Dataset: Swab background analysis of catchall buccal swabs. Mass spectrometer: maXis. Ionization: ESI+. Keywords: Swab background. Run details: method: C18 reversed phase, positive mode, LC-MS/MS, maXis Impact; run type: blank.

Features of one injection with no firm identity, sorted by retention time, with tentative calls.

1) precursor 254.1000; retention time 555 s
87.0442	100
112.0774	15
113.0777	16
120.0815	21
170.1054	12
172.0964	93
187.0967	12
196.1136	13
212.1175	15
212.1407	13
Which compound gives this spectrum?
Tentative composition C10H17NNaO5+.
Assigned peaks: 87.0442: C4H7O2+ (C6H10NNaO3 lost); 112.0774: C6H10NO+ (C4H7NaO4 lost); 120.0815: C8H10N+ (C2H7NaO5 lost); 187.0967: C9H15O4+ (CH2NNaO lost)

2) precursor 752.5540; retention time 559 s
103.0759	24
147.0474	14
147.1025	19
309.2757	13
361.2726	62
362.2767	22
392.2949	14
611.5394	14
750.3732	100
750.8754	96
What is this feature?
Tentative composition C43H79NO7P+.

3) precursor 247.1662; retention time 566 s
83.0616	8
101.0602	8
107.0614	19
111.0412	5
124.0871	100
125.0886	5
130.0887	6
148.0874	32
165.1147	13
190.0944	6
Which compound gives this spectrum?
Tentative composition C12H19N6+.
Assigned peaks: 83.0616: C4H7N2+ (C8H12N4 lost); 107.0614: C6H7N2+ (C6H12N4 lost); 124.0871: C6H10N3+ (C6H9N3 lost); 148.0874: C8H10N3+ (C4H9N3 lost); 165.1147: C8H13N4+ (C4H6N2 lost)

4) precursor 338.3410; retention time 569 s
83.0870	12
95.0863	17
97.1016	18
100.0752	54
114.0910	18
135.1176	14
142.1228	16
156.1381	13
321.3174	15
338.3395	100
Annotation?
Likely formula C22H43NO ([M+H]+, ion C22H44NO+). Likely class: Fatty Acyls.
Assigned peaks: 83.0870: C6H11+; 95.0863: C7H11+; 97.1016: C7H13+; 100.0752: C5H10NO+; 114.0910: C6H12NO+; 135.1176: C10H15+; 142.1228: C8H16NO+ (C14H28 lost); 156.1381: C9H18NO+ (C13H26 lost); 321.3174: C22H41O+ (NH3 lost); 338.3395: C22H44NO+ precursor

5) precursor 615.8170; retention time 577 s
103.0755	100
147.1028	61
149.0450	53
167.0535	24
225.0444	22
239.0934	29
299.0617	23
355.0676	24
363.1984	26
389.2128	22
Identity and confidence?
Likely siloxane background ion. This scan alone may not settle the call.

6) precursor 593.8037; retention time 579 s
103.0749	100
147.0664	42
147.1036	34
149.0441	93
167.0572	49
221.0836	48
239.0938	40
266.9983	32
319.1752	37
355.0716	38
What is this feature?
Likely siloxane background ion. This scan alone may not settle the call.

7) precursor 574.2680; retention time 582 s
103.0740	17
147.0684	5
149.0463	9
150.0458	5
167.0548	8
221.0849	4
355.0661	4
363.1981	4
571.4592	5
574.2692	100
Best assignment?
Likely siloxane background ion. This scan alone may not settle the call.

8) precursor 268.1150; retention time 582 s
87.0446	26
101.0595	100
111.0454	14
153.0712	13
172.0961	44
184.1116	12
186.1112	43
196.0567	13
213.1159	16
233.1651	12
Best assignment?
Small ions: 87.0446 C4H7O2+. Candidate ion formulas, none certain: C13H18NO5+, score 0.11. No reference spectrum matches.

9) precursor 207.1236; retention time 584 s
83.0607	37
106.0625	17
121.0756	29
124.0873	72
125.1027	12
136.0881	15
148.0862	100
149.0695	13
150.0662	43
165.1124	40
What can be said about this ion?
Tentative composition C10H15N4O+.
Assigned peaks: 83.0607: C4H7N2+ (C6H8N2O lost); 121.0756: C7H9N2+ (C3H6N2O lost); 124.0873: C6H10N3+ (C4H5NO lost); 136.0881: C7H10N3+ (C3H5NO lost); 148.0862: C8H10N3+ (C2H5NO lost); 149.0695: C8H9N2O+ (C2H6N2 lost); 150.0662: C7H8N3O+ (C3H7N lost); 165.1124: C8H13N4+ (C2H2O lost)

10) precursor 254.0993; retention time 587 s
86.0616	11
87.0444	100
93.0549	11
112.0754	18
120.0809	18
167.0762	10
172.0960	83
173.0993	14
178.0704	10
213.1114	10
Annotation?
Small ions: 87.0444 C4H7O2+, 86.0616 C4H8NO+. Candidate ion formulas, none certain: C12H16NO5+, score 0.26. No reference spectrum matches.

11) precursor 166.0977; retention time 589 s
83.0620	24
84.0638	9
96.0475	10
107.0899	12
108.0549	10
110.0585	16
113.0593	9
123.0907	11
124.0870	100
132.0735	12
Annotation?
Tentative composition C8H12N3O+. This scan alone may not settle the call.
Assigned peaks: 83.0620: C4H7N2+ (C4H5NO lost); 108.0549: C5H6N3+ (C3H6O lost); 110.0585: C6H8NO+ (C2H4N2 lost); 123.0907: C7H11N2+ (HNCO lost); 124.0870: C6H10N3+ (C2H2O lost)

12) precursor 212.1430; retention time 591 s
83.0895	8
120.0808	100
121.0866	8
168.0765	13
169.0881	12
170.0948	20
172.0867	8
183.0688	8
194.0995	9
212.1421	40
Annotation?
Likely formula C15H17N ([M+H]+, ion C15H18N+).
Assigned peaks: 120.0808: C8H10N+ (C7H8 lost); 170.0948: C12H12N+ (C3H6 lost); 212.1421: C15H18N+ precursor

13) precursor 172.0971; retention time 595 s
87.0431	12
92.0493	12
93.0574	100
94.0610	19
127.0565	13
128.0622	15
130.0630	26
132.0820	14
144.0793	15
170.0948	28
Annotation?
Tentative composition C8H14NO3+. This scan alone may not settle the call.
Assigned peaks: 87.0431: C4H7O2+ (C4H7NO lost); 92.0493: C6H6N+ (C2H8O3 lost)

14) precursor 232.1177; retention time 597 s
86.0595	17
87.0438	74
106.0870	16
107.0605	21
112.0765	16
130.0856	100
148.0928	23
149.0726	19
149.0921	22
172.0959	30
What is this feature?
Tentative composition C10H18NO5+. Likely class: Carboxylic acids and derivatives.
Possible structures for C10H17NO5 [M+H]+ (probability): 2-[acetyl(2-acetyloxyethyl)amino]ethyl acetate, CC(=O)OCCN(CCOC(C)=O)C(C)=O (38%); not listed (62%)
Assigned peaks: 86.0595: C4H8NO+ (C6H10O4 lost); 87.0438: C4H7O2+ (C6H11NO3 lost); 106.0870: C4H12NO2+ (C6H6O3 lost); 112.0765: C6H10NO+ (C4H8O4 lost); 130.0856: C6H12NO2+ (C4H6O3 lost); 172.0959: C8H14NO3+ (C2H4O2 lost)

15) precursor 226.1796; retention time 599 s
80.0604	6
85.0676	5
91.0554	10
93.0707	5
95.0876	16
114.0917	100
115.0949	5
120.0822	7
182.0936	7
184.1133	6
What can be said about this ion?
Tentative composition C13H24NO2+.
Assigned peaks: 91.0554: C7H7+ (C6H17NO2 lost); 93.0707: C7H9+ (C6H15NO2 lost); 114.0917: C6H12NO+ (C7H12O lost); 120.0822: C8H10N+ (C5H14O2 lost)

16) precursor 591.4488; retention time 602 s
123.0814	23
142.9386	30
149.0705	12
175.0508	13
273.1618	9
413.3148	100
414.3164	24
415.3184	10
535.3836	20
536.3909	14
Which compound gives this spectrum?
Likely formula C38H58N2O3 ([M+H]+, ion C38H59N2O3+).
Assigned peaks: 123.0814: C8H11O+; 149.0705: C8H9N2O+; 175.0508: C9H7N2O2+; 413.3148: C26H41N2O2+ (C12H18O lost)

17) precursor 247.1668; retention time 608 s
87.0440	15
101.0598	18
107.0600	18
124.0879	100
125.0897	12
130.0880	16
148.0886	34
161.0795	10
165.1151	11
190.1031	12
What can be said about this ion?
Tentative composition C16H23O2+. This scan alone may not settle the call.
Assigned peaks: 87.0440: C4H7O2+ (C12H16 lost); 101.0598: C5H9O2+ (C11H14 lost)

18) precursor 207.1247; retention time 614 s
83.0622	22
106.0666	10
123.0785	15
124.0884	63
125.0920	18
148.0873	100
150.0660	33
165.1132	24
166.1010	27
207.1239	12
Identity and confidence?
Tentative composition C10H15N4O+. This scan alone may not settle the call.
Assigned peaks: 83.0622: C4H7N2+ (C6H8N2O lost); 106.0666: C7H8N+ (C3H7N3O lost); 148.0873: C8H10N3+ (C2H5NO lost); 150.0660: C7H8N3O+ (C3H7N lost); 165.1132: C8H13N4+ (C2H2O lost); 207.1239: C10H15N4O+ precursor

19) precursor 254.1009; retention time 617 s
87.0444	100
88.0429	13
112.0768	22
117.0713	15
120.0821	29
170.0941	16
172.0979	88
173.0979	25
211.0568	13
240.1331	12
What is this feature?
Tentative composition C10H17NNaO5+. This ion alone may not settle the call.
Assigned peaks: 87.0444: C4H7O2+ (C6H10NNaO3 lost); 112.0768: C6H10NO+ (C4H7NaO4 lost); 117.0713: C9H9+ (CH8NNaO5 lost); 120.0821: C8H10N+ (C2H7NaO5 lost); 172.0979: C8H14NO3+ (C2H3NaO2 lost); 211.0568: C8H12NaO5+ (C2H5N lost)

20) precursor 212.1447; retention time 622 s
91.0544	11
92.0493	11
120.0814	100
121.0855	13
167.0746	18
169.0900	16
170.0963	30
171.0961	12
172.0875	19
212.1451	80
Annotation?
Tentative composition C15H18N+.
Possible structures (probability): N-phenyl-4-propan-2-ylaniline, CC(C)c1ccc(Nc2ccccc2)cc1 as [M+H]+ (20%); benzyl-dimethyl-phenylazanium, C[N+](C)(Cc1ccccc1)c1ccccc1 as [M]+ (3%); not listed (77%)
Assigned peaks: 91.0544: C7H7+ (C8H11N lost); 92.0493: C6H6N+ (C9H12 lost); 120.0814: C8H10N+ (C7H8 lost); 170.0963: C12H12N+ (C3H6 lost); 212.1451: C15H18N+ precursor

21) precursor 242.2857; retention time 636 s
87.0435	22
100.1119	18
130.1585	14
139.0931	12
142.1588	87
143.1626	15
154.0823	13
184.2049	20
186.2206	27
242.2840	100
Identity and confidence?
Tentatively Tetrabutylammonium, CCCC[N+](CCCC)(CCCC)CCCC (C16H36N, [M]+).

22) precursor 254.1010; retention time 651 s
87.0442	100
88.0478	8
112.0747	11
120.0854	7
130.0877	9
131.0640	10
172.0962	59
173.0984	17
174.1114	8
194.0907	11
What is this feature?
Likely formula C10H17NO5 ([M+Na]+, ion C10H17NNaO5+). Likely class: Carboxylic acids and derivatives. This scan alone may not settle the call.
Possible structures for C10H17NO5 [M+Na]+ (probability): 2-[acetyl(2-acetyloxyethyl)amino]ethyl acetate, CC(=O)OCCN(CCOC(C)=O)C(C)=O (32%); not listed (68%)
Assigned peaks: 87.0442: C4H7O2+ (C6H10NNaO3 lost); 130.0877: C6H12NO2+ (C4H5NaO3 lost); 174.1114: C8H16NO3+ (C2HNaO2 lost)

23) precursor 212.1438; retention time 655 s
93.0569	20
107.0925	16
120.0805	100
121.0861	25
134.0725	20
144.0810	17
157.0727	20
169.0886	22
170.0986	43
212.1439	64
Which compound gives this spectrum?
Likely formula C15H17N ([M+H]+, ion C15H18N+). Some main peaks are unassigned, so the spectrum may be mixed.

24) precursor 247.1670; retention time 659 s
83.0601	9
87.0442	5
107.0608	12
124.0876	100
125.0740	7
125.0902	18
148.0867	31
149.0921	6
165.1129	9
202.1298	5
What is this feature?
Possibly a dimer of the ion at 124.0876. Small ions: 87.0442 C4H7O2+. Candidate ion formulas, none certain: C16H23O2+, score 0.23. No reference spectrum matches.

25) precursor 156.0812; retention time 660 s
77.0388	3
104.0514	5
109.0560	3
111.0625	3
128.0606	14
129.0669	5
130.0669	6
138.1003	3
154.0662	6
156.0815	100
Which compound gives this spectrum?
Likely formula C11H9N ([M+H]+, ion C11H10N+).

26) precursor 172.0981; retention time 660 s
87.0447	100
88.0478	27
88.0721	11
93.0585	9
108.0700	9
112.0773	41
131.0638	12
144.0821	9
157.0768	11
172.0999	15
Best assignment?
Likely formula C8H13NO3 ([M+H]+, ion C8H14NO3+). This scan alone may not settle the call.
Assigned peaks: 87.0447: C4H7O2+ (C4H7NO lost); 112.0773: C6H10NO+ (C2H4O2 lost)

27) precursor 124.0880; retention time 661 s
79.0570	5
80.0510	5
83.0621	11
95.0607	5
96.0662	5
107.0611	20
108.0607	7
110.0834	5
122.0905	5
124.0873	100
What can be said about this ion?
Tentative composition C6H10N3+. This scan alone may not settle the call.

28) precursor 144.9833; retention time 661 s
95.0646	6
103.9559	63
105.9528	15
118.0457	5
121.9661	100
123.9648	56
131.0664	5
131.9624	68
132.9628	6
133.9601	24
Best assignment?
Likely inorganic or metal-containing ion.
